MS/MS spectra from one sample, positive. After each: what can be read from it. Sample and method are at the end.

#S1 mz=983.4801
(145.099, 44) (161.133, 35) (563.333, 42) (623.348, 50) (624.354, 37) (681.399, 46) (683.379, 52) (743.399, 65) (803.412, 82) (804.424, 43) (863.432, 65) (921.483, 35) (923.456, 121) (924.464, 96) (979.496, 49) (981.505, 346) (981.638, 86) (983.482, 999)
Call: Ion formula probably C47H76NaO20+. This scan alone may not settle the call. Confidence 0.79. Eluted at 6.6 min.
Assigned peaks: 563.333 C33H48NaO6+; 623.348 C26H55O16+; 803.412 C41H64NaO14+; 804.424 C41H65NaO14+•; 863.432 C43H68NaO16+; 921.483 C46H74NaO17+ (loss of CH2O3); 923.456 C45H72NaO18+ (loss of C2H4O2); 983.482 C47H76NaO20+ precursor

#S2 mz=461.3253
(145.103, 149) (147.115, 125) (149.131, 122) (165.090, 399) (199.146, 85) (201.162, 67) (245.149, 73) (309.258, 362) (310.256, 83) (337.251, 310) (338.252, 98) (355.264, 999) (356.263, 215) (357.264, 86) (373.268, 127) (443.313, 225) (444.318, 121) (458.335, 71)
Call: Ion formula C28H45O5+; adduct and structure open. This scan alone may not settle the call. Confidence 0.96. Eluted at 6.7 min.
Assigned peaks: 165.090 C10H13O2+; 309.258 C23H33+; 355.264 C24H35O2+; 443.313 C28H43O4+ (loss of H2O)

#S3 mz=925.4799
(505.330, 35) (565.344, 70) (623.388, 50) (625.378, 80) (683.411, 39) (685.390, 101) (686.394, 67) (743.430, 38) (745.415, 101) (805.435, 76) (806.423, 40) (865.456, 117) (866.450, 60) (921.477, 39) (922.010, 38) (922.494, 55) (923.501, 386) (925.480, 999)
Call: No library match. Formula: undetermined. Neutral losses: C2H4O2 to 865.456, C6H12O6 to 745.415. Eluted at 6.8 min.

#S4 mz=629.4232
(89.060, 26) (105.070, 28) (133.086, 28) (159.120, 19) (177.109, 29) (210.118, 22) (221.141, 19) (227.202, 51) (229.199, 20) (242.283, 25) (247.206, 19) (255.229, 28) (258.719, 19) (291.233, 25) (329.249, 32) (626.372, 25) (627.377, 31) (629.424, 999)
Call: Ion formula probably C34H61O10+. This scan alone may not settle the call. Eluted at 6.7 min.

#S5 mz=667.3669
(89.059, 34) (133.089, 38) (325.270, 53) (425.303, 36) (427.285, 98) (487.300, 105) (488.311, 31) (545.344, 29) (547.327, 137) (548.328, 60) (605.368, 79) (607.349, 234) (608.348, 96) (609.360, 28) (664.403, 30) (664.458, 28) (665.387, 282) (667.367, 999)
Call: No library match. Formula: undetermined. Neutral losses: C6H12O6 to 487.300. Small ions: 89.059 C4H9O2+. Eluted at 6.7 min.

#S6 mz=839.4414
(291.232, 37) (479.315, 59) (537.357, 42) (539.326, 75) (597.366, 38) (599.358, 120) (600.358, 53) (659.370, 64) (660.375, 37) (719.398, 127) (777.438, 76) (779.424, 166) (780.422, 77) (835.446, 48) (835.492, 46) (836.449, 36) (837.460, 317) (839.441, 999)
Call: Ion formula probably C41H68NaO16+. This scan alone may not settle the call. Eluted at 6.7 min.

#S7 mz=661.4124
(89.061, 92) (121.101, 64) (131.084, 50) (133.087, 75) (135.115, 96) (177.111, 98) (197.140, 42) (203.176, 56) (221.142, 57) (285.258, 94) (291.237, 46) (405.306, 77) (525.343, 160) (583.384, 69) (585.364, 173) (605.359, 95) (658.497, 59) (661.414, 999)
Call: Ion formula probably C34H61O12+. This scan alone may not settle the call. Eluted at 6.7 min.

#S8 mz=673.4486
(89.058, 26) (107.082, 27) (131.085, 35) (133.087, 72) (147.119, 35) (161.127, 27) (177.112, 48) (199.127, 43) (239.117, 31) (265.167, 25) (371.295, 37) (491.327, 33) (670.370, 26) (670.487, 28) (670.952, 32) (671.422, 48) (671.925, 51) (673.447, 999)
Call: Ion formula probably C36H65O11+. This scan alone may not settle the call. Eluted at 6.7 min.

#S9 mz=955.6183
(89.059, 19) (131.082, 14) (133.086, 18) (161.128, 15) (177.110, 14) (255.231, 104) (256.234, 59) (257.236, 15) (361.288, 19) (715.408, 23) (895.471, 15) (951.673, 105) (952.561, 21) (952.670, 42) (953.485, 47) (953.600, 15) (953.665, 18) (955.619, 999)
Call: Ion formula C46H92NaO18+; adduct and structure open. Another ion of the same compound would help confirm this. Eluted at 6.8 min.

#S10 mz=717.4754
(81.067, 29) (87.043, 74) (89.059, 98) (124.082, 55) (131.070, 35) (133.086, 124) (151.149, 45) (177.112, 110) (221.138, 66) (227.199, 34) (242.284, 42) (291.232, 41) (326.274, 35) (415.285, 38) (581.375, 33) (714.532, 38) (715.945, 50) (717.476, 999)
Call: Ion formula probably C38H69O12+. This scan alone may not settle the call. Eluted at 6.7 min.

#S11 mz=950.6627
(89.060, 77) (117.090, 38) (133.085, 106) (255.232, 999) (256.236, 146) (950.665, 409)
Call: Likely CCCCCCCCCCCCCC(=O)OCCOCCOCCOCCOCCOCCOCCOCCOCCOCCOCCOCCOCCOCCOCCOCCO or a close isomer (C46H92O18, [M+NH4]+). Confidence 0.71. Eluted at 6.8 min.
Possible structures for C46H92O18 [M+NH4]+ (probability): CCCCCCCCCCCCCC(=O)OCCOCCOCCOCCOCCOCCOCCOCCOCCOCCOCCOCCOCCOCCOCCOCCO 0.71; something else 0.29
Assigned peaks: 89.060 C4H9O2+; 133.085 C6H13O3+; 255.232 C16H31O2+; 950.665 C46H96NO18+ precursor

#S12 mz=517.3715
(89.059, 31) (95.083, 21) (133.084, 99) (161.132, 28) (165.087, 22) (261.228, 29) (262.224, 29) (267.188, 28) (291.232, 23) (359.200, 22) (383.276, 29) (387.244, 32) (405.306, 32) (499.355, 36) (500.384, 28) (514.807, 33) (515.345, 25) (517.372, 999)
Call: Ion formula probably C26H54NaO8+. Another ion of the same compound would help confirm this. Eluted at 6.6 min.

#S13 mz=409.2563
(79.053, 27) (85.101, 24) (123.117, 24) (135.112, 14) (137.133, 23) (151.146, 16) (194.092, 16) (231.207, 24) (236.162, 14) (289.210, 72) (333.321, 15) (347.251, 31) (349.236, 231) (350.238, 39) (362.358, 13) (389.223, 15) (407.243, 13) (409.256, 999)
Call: Ion formula probably C21H38NaO6+. This scan alone may not settle the call. Confidence 0.81. Eluted at 6.7 min.
Assigned peaks: 79.053 C6H7+; 85.101 C6H13+; 123.117 C9H15+; 349.236 C21H33O4+ (loss of H5NaO2); 409.256 C21H38NaO6+ precursor

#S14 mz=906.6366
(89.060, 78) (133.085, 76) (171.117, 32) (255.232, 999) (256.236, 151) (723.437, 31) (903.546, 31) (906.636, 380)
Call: Likely CCCCCCCCCCCCCC(=O)OCCOCCOCCOCCOCCOCCOCCOCCOCCOCCOCCOCCOCCOCCOCCO or a close isomer (C44H88O17, [M+NH4]+). Confidence 0.75. Eluted at 6.8 min.
Possible structures for C44H88O17 [M+NH4]+ (probability): CCCCCCCCCCCCCC(=O)OCCOCCOCCOCCOCCOCCOCCOCCOCCOCCOCCOCCOCCOCCOCCO 0.75; something else 0.25
Assigned peaks: 89.060 C4H9O2+; 133.085 C6H13O3+; 255.232 C16H31O2+; 906.636 C44H92NO17+ precursor

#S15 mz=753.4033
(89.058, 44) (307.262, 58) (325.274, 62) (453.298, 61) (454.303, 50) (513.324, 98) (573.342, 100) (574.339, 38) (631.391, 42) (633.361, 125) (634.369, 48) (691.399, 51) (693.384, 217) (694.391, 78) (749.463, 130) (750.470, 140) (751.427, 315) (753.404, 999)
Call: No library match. Formula: undetermined. Eluted at 6.7 min.

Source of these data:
Organism: Homo sapiens
Instrument: maXis impact HD
Preparation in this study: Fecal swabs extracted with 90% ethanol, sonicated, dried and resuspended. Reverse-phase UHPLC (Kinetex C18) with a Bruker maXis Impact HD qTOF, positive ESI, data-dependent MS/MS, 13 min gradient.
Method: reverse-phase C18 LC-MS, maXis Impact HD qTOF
Material: stool (fecal swab)
Extract: 90% ethanol-water
Study: American Gut Phase 1 - Metabolomics
Repository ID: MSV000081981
